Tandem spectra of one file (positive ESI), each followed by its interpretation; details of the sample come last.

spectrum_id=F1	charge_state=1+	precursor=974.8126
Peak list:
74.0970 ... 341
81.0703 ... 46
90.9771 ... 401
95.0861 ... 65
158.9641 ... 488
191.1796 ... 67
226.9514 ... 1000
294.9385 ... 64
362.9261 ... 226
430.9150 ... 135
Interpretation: Probably not a sample metabolite as such: salt cluster ion, C14H10O24F6Na13+. A better scan would help confirm this. Estimated probability 0.86. RT 13.4 min.

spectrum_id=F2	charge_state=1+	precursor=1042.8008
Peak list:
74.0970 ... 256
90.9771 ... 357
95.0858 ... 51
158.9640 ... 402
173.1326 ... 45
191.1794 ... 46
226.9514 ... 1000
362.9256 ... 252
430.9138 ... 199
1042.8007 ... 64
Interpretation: Probably not a sample metabolite as such: salt cluster ion, C15H11O26F6Na14+. Estimated probability 0.50. RT 13.4 min.

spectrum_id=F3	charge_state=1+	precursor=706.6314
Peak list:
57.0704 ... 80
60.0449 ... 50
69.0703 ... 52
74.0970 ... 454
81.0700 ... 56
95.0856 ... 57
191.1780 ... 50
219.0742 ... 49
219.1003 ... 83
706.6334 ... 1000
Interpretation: Probably Cer 42:0;O4, C42H85NO5, as [M+Na]+. This ion alone may not settle the call. Estimated probability 0.80. RT 13.4 min.
Peaks:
- 57.0704: C4H9+
- 60.0449: C2H6NO+
- 69.0703: C5H9+
- 74.0970: C4H12N+
- 81.0700: C6H9+
- 95.0856: C7H11+
- 706.6334: precursor

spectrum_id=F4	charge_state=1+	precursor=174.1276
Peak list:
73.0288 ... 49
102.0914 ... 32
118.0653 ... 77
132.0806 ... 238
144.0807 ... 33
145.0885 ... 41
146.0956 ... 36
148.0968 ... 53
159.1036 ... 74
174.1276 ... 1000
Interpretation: Ion C12H16N+, likely [M+H]+ of C12H15N; structure open. A better scan would help confirm this. Estimated probability 0.87. RT 13.4 min.
Peaks:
- 118.0653: C8H8N+
- 132.0806: C9H10N+
- 144.0807: C10H10N+
- 159.1036: C11H13N+•
- 174.1276: precursor
Ranked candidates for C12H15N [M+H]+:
- 2,2,4-Trimethyl-1,2-dihydroquinoline, CC1=CC(C)(C)Nc2ccccc21 (39%)
- other (61%)

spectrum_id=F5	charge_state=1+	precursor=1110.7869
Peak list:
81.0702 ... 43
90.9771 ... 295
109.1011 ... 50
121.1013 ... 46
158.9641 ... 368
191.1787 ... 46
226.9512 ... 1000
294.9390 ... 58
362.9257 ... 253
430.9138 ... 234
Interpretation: Probably not a sample metabolite as such: salt cluster ion, C16H12O28F6Na15+. Estimated probability 0.89. RT 13.4 min.

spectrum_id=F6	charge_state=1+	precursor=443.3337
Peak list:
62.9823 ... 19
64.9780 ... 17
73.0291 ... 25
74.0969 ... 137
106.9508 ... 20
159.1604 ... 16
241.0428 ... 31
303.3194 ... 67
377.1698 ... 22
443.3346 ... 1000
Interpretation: Ion formula C23H48NaO6+; adduct and structure open. This ion alone may not settle the call. RT 13.5 min.

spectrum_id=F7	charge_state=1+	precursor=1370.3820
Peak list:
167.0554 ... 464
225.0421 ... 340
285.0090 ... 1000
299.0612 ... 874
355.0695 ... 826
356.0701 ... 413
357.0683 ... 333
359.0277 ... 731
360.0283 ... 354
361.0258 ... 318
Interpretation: Likely siloxane background ion. Estimated probability 0.95. RT 13.5 min.

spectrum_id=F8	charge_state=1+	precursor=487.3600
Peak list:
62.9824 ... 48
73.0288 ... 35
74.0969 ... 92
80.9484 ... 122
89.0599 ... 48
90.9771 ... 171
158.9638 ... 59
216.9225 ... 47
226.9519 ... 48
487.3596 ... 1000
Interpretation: Ion formula C25H52NaO7+; adduct and structure open. This ion alone may not settle the call. RT 13.5 min.

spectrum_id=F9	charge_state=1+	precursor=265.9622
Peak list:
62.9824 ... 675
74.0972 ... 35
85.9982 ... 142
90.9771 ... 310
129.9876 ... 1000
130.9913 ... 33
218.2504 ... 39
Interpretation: Likely inorganic or metal-containing ion. Estimated probability 0.80. RT 13.5 min.

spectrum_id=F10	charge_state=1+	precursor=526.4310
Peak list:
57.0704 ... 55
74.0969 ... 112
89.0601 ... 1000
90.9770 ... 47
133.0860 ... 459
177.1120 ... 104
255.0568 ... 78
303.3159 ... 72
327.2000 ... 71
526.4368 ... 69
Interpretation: Best ion formula, uncertain: C27H60NO8+. Likely class: Organooxygen compounds. Estimated probability 0.62. RT 13.5 min.
Peaks:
- 57.0704: C4H9+
- 526.4368: precursor
Ranked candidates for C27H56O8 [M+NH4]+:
- CCCCCCCCCCCCCOCCOCCOCCOCCOCCOCCOCCO (24%)
- CC(C)CCCCCCCCCCOCCOCCOCCOCCOCCOCCOCCO (3%)
- CCCCCCCCCCCC(C)OCCOCCOCCOCCOCCOCCOCCO (in silico) (3%)
- other (70%)

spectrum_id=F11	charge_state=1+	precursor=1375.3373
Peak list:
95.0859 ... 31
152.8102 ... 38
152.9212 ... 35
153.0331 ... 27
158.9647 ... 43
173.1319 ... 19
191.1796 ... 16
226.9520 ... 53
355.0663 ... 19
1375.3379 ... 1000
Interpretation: Low-mass fragments fit 95.0859 C7H11+. Formula: undetermined. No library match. RT 13.5 min.

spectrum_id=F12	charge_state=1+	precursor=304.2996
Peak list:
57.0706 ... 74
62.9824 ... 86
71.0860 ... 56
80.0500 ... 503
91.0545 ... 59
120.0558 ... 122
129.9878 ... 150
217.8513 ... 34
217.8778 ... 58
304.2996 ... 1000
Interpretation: [M]+ of C21H38N; probably Cetylpyridinium, CCCCCCCCCCCCCCCC[n+]1ccccc1 or a near isomer. Likely class: Pyridines and derivatives. Estimated probability 0.90. RT 13.5 min.
Peaks:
- 57.0706: C4H9+
- 71.0860: C5H11+
- 80.0500: C5H6N+
- 91.0545: C7H7+
- 304.2996: precursor
Ranked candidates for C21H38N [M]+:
- Cetylpyridinium, CCCCCCCCCCCCCCCC[n+]1ccccc1 (90%)
- other (10%)

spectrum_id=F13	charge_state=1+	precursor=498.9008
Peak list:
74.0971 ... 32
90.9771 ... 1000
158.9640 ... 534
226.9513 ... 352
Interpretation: Probably not a sample metabolite as such: salt cluster ion, C7H3O10F6Na6+. Estimated probability 0.96. RT 13.5 min.

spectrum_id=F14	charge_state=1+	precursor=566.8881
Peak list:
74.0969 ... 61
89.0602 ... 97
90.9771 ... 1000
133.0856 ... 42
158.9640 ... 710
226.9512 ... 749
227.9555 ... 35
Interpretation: Likely inorganic or metal-containing ion. Estimated probability 0.80. RT 13.5 min.

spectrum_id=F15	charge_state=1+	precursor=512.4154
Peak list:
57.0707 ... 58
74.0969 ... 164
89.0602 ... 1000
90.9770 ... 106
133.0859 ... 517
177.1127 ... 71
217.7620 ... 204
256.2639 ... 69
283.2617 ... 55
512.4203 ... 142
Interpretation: [M+NH4]+ of C26H54O8; a weak lead is Dodecylheptaglycol, CCCCCCCCCCCCOCCOCCOCCOCCOCCOCCOCCO or something close to it. Likely class: Organooxygen compounds. Estimated probability 0.57. RT 13.5 min.
Peaks:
- 57.0707: C4H9+
- 89.0602: C4H9O2+
- 177.1127: C8H17O4+
- 256.2639: C16H34NO+
- 512.4203: precursor
Ranked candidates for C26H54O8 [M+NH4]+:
- Dodecylheptaglycol, CCCCCCCCCCCCOCCOCCOCCOCCOCCOCCOCCO (57%)
- other (43%)

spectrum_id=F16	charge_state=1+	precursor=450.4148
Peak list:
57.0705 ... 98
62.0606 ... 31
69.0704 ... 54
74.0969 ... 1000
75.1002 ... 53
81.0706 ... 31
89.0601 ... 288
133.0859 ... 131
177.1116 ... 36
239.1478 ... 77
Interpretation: Best ion formula, uncertain: C25H56NO5+. Estimated probability 0.66. RT 13.5 min.
Peaks:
- 57.0705: C4H9+
- 69.0704: C5H9+

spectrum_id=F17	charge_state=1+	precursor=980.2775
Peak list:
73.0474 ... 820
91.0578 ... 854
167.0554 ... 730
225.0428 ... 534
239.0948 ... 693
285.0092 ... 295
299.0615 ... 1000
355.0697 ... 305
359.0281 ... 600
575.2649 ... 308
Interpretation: Likely siloxane background ion. Estimated probability 0.95. RT 13.5 min.

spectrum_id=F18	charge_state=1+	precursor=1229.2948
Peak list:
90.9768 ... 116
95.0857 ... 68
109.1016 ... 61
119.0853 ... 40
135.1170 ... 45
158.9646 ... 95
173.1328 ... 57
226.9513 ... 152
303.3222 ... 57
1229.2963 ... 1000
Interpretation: Low-mass fragments fit 173.1328 C13H17+, 135.1170 C10H15+, 119.0853 C9H11+, 109.1016 C8H13+, 95.0857 C7H11+. Formula: undetermined. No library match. RT 13.5 min.

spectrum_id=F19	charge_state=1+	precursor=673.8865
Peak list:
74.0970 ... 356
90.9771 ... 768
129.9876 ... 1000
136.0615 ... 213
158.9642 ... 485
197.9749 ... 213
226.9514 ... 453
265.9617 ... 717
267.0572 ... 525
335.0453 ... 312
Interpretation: Likely inorganic or metal-containing ion. A better scan would help confirm this. Estimated probability 0.78. RT 13.5 min.

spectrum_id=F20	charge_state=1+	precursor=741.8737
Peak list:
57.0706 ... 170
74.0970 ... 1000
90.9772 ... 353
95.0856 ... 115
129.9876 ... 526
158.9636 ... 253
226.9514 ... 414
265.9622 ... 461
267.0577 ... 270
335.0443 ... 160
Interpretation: Low-mass fragments fit 95.0856 C7H11+, 74.0970 C4H12N+. Formula: undetermined. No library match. RT 13.5 min.

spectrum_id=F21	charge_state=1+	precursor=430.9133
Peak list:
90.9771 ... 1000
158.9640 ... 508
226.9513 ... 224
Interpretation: Probably not a sample metabolite as such: salt cluster ion, C6H6O12Na7+. Estimated probability 0.84. RT 13.5 min.

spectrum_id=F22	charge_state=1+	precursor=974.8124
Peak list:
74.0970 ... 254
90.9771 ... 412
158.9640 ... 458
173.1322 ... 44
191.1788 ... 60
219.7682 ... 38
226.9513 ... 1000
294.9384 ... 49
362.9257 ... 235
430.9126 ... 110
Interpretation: Probably not a sample metabolite as such: salt cluster ion, C14H10O24F6Na13+. A better scan would help confirm this. Estimated probability 0.86. RT 13.5 min.

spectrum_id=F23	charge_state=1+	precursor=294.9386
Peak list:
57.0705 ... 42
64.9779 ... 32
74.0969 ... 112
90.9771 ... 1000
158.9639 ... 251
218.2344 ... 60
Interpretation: Likely inorganic or metal-containing ion. Estimated probability 0.80. RT 13.5 min.

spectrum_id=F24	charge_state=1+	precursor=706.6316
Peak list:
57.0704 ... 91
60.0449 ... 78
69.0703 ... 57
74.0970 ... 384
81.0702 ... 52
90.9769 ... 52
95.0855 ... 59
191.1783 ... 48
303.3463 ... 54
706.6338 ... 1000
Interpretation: Probably Cer 42:0;O4, C42H85NO5, as [M+Na]+. This ion alone may not settle the call. Estimated probability 0.80. RT 13.5 min.
Peaks:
- 57.0704: C4H9+
- 60.0449: C2H6NO+
- 69.0703: C5H9+
- 74.0970: C4H12N+
- 81.0702: C6H9+
- 95.0855: C7H11+
- 706.6338: precursor

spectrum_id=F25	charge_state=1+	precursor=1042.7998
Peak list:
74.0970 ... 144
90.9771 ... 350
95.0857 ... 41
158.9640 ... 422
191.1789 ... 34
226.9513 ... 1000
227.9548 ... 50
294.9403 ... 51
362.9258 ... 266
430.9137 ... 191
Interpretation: Probably not a sample metabolite as such: salt cluster ion, C15H11O26F6Na14+. Estimated probability 0.90. RT 13.5 min.

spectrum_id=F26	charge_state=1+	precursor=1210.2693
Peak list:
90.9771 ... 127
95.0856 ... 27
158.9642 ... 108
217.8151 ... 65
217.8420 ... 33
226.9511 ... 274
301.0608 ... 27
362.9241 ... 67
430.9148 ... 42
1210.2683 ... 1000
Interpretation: Low-mass fragments fit 95.0856 C7H11+. Formula: undetermined. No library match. RT 13.5 min.

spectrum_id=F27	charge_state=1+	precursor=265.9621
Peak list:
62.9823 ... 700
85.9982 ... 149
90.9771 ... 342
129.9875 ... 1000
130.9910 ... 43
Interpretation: Likely inorganic or metal-containing ion. Estimated probability 0.80. RT 13.6 min.

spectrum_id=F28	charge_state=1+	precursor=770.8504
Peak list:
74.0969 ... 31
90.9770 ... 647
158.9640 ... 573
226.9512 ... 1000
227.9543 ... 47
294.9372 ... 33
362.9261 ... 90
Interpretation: Probably not a sample metabolite as such: salt cluster ion, C11H11O22Na12+. A better scan would help confirm this. Estimated probability 0.87. RT 13.6 min.

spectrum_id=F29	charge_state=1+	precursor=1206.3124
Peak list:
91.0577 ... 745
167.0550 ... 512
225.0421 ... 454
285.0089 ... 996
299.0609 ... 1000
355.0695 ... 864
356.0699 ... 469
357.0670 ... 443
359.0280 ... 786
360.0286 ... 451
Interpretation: Likely siloxane background ion. Estimated probability 0.95. RT 13.6 min.

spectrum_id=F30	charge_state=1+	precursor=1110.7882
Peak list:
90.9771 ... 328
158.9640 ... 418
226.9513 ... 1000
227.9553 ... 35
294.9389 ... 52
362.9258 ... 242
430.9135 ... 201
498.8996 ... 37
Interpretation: Probably not a sample metabolite as such: salt cluster ion, C16H12O28F6Na15+. Estimated probability 0.89. RT 13.6 min.

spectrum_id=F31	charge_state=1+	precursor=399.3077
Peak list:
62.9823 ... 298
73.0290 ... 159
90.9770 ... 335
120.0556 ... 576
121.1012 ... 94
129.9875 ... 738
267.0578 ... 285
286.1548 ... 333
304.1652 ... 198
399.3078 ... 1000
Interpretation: Low-mass fragments fit 120.0556 C6H6N3+, 73.0290 C3H5O2+. Formula: undetermined. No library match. RT 13.6 min.

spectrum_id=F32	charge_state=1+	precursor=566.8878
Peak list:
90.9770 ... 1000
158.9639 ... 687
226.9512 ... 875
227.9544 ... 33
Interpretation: Likely inorganic or metal-containing ion. Estimated probability 0.80. RT 13.6 min.

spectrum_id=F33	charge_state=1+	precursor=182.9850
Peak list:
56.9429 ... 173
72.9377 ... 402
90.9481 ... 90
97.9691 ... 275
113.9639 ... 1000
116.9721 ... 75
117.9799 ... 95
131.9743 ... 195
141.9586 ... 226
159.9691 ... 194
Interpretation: Likely inorganic or metal-containing ion. Estimated probability 0.80. RT 13.6 min.

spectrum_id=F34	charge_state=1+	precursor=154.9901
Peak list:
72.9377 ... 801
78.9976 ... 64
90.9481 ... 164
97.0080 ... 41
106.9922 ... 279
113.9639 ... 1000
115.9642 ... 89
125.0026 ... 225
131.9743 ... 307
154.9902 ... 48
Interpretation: Probably not a sample metabolite as such: iron adduct ion, FeC4H7N2O+. Estimated probability 0.90. RT 13.6 min.

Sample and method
Source given for the study: environmental samples
MS platform: Q Exactive HF
Preparation in this study: Soil extracts analysed by LC-MS/MS on a Q Exactive HF in positive mode.
Material: forest soil
Setting: forest
Method: positive mode LC-MS/MS, Q Exactive HF
Project: Tuebingen Forest Soil Meta-Metabolome
Repository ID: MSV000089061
